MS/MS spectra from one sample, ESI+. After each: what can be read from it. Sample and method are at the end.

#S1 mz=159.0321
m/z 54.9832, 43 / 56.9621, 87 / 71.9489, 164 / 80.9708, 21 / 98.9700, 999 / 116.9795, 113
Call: Reads as inorganic or metal-containing ion. (p = 0.80). It comes off at 7 s.

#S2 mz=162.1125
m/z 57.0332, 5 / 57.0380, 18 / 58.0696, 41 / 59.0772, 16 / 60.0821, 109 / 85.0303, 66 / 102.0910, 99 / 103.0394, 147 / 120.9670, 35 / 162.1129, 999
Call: Tentative composition C7H16NO3+. This scan alone may not settle the call. It comes off at 23 s.

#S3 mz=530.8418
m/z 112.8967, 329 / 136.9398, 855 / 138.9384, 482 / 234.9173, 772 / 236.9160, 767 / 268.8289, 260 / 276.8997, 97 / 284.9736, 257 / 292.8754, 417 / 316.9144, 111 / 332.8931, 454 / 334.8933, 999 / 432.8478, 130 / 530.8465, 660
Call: Reads as inorganic or metal-containing ion. (p = 0.80). It comes off at 25 s.

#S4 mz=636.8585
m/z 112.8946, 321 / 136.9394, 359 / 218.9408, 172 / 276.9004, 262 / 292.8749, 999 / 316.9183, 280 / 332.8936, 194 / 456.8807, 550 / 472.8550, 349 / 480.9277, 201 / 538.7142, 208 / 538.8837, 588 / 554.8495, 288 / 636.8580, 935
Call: Reads as inorganic or metal-containing ion. (p = 0.80). It comes off at 26 s.

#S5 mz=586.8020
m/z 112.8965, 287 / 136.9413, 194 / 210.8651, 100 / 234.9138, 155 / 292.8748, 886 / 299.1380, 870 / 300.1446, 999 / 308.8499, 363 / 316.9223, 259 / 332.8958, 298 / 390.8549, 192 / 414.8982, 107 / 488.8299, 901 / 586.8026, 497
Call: Reads as inorganic or metal-containing ion. (p = 0.80). It comes off at 29 s.

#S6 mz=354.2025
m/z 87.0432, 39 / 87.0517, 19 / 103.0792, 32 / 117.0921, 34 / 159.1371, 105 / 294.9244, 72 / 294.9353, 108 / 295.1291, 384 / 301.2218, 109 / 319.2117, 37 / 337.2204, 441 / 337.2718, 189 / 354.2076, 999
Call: Mass differences fit C3H9N to 295.1291. Small ions: 117.0921 C6H13O2+, 87.0432 C4H7O2+. It comes off at 33 s.

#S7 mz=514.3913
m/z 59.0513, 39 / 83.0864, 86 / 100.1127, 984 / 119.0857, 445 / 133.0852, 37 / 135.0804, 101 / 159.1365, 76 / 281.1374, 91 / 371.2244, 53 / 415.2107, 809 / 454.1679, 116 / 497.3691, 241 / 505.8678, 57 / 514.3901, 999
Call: Mass differences fit NH3 to 497.3691. Small ions: 119.0857 C9H11+, 100.1127 C6H14N+, 83.0864 C6H11+. It comes off at 49 s.

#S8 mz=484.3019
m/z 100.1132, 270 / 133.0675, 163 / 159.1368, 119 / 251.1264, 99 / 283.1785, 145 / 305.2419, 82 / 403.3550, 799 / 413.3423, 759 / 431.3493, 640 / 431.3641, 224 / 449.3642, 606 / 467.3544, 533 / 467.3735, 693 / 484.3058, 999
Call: Small ions: 100.1132 C6H14N+. It comes off at 59 s.

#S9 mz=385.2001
m/z 119.0832, 29 / 130.0505, 33 / 133.0647, 999 C9H9O+ / 251.1279, 362 C14H19O4+ / 265.1506, 71 / 325.1719, 32 / 367.1917, 22 / 385.2050, 57 precursor
Call: Ion C23H29O5+, likely [M+H]+ of C23H28O5; structure open. (p = 0.85). It comes off at 61 s.

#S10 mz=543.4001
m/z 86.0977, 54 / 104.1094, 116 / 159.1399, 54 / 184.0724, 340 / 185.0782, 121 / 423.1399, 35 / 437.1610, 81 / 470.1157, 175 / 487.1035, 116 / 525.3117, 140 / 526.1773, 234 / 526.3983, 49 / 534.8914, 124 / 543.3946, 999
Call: No confident match or formula. It comes off at 62 s.

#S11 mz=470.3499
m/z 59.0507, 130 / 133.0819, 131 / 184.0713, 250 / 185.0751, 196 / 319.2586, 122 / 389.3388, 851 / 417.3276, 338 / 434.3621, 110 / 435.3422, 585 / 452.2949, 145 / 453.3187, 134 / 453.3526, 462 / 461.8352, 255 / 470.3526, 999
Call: Unassigned. It comes off at 64 s.

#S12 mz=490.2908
m/z 91.0543, 10 / 104.1082, 107 / 146.9819, 38 C2H5NaO4P+ / 431.2150, 444 C19H37NaO7P+ loss of C3H9N / 431.2364, 44 / 490.2888, 999 precursor
Call: Tentatively the lipid LPC 14:0 (C22H46NO7P, [M+Na]+). (p = 0.52). It comes off at 67 s.

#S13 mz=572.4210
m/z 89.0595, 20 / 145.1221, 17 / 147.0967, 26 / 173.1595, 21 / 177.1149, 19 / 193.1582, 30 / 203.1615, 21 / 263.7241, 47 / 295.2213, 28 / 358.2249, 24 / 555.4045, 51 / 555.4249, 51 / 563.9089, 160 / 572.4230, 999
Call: Small ions: 89.0595 C4H9O2+. It comes off at 73 s.

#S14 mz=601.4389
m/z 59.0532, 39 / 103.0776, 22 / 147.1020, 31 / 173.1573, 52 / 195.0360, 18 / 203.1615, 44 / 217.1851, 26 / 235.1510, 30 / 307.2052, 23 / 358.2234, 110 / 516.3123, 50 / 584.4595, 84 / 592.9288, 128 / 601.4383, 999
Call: No annotation. It comes off at 75 s.

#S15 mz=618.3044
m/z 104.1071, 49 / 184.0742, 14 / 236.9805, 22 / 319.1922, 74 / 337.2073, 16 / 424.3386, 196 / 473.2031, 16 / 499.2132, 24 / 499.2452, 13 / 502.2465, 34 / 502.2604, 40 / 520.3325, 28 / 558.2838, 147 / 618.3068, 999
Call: Mass differences fit C2H4O2 to 558.2838, H3PO4 to 520.3325. Small ions: 104.1071 C5H14NO+. It comes off at 83 s.

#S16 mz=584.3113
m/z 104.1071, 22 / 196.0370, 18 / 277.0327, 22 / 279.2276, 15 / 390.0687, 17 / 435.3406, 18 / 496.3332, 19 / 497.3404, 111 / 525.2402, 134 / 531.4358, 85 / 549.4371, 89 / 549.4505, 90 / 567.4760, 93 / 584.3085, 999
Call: Mass differences fit C3H9N to 525.2402. Small ions: 104.1071 C5H14NO+. It comes off at 102 s.

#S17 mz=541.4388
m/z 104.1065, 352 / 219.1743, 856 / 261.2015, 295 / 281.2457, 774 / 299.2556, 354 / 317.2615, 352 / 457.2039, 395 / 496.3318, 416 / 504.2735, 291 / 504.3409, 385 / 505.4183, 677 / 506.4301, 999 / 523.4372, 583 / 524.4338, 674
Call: Tentative composition C32H61O6+. This spectrum alone may not be enough to confirm it. It comes off at 117 s.

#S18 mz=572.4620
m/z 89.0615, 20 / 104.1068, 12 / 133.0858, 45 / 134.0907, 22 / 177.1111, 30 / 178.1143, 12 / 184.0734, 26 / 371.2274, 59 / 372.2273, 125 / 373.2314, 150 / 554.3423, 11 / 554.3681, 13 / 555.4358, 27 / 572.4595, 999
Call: Tentative composition C29H64NO9+. The selected precursor is its M+2 isotope peak. It comes off at 122 s.

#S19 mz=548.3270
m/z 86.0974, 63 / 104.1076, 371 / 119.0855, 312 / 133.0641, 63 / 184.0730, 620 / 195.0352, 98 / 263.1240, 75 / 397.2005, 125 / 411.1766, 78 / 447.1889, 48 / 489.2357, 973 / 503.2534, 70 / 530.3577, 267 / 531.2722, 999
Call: Small ions: 119.0855 C9H11+, 104.1076 C5H14NO+, 86.0974 C5H12N+. It comes off at 125 s.

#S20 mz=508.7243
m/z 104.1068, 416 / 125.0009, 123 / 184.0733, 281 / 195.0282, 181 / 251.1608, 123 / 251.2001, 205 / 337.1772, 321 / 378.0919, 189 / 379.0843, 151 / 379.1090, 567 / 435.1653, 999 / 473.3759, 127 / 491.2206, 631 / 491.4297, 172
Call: Small ions: 104.1068 C5H14NO+. It comes off at 126 s.

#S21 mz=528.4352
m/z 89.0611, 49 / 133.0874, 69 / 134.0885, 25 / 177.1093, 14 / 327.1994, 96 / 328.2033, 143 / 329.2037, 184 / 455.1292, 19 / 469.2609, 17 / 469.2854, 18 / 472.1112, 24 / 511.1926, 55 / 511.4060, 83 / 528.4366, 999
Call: Tentative composition C27H60NO8+. The selected precursor is its M+2 isotope peak. It comes off at 129 s.

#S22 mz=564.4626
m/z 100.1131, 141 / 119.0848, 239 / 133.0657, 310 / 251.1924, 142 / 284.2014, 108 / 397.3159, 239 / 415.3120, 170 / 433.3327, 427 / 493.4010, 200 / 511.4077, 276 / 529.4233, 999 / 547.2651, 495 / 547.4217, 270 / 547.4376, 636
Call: Mass differences fit NH3 to 547.4376. Small ions: 100.1131 C6H14N+. It comes off at 131 s.

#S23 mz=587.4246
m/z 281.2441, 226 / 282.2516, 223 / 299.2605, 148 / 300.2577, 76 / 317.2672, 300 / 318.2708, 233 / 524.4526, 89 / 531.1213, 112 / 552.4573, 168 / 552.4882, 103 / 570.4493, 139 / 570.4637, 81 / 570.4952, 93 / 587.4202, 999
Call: Unknown. It comes off at 137 s.

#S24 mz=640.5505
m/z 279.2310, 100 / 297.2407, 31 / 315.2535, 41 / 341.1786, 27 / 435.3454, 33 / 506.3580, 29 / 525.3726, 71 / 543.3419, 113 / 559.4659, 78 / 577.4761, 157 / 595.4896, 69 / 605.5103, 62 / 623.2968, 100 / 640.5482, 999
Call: Tentative composition C38H74NO6+. This scan alone may not settle the call. It comes off at 148 s.

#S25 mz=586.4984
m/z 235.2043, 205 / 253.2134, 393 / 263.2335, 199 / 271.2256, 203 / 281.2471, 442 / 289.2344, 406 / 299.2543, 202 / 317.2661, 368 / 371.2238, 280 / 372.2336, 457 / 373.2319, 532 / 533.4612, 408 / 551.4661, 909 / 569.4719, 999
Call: Tentative composition C34H68NO6+. This spectrum alone may not be enough to confirm it. It comes off at 151 s.

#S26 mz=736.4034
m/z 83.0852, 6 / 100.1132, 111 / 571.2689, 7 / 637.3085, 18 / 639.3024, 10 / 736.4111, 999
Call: Small ions: 100.1132 C6H14N+, 83.0852 C6H11+. It comes off at 165 s.

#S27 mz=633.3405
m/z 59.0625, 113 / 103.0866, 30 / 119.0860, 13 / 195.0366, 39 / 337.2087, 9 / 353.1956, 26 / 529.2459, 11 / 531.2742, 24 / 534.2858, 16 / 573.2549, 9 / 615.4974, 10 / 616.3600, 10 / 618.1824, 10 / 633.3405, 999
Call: Small ions: 119.0860 C9H11+, 103.0866 C4H11N2O+. It comes off at 179 s.

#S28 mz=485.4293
m/z 55.0585, 47 / 83.0857, 115 C6H11+ / 100.1130, 634 C6H14N+ / 133.0621, 24 / 324.2263, 227 / 485.4320, 999 precursor
Call: Tentative composition C28H57N2O4+. (p = 0.59). It comes off at 188 s.

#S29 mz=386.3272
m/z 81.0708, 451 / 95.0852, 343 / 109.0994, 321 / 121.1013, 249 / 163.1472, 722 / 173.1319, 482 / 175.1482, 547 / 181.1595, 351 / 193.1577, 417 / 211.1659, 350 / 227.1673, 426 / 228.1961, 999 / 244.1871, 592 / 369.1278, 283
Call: Small ions: 121.1013 C9H13+, 95.0852 C7H11+, 81.0708 C6H9+. It comes off at 205 s.

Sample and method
Species: Homo sapiens
Study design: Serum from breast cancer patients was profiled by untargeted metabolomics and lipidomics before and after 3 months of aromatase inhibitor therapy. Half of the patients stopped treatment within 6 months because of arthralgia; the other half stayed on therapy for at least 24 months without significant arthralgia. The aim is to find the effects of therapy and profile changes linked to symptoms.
Run details: treatment: before aromatase inhibitor therapy; time: baseline; method: positive mode; material: serum; clinical group: no significant arthralgia, stayed on therapy
Dataset: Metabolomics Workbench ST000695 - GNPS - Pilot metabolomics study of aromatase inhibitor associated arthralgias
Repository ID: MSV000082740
